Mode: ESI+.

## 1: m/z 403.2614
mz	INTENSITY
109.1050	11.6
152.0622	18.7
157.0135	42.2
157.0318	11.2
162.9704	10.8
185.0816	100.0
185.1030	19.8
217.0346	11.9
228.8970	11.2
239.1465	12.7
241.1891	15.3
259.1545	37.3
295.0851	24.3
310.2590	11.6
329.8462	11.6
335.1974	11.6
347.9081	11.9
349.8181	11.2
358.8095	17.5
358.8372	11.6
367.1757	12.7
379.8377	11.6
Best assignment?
Neutral losses: C5H8 to 335.1974. Eluted at 886 s.

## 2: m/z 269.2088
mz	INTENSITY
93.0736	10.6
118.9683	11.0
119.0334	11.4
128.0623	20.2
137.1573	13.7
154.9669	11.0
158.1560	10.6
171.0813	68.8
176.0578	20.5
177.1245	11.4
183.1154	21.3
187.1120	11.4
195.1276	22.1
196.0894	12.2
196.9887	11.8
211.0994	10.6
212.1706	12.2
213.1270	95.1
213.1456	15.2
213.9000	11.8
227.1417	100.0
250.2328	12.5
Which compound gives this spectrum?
Neutral losses: C4H8 to 213.1456. Eluted at 884 s.

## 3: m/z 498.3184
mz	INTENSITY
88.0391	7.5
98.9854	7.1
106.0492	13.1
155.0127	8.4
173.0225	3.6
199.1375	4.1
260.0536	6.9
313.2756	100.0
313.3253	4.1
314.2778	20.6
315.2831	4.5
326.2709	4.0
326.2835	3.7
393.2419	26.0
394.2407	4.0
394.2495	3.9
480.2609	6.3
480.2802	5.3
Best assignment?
Small ions: 106.0492 C3H8NO3+, 88.0391 C3H6NO2+. Eluted at 870 s.
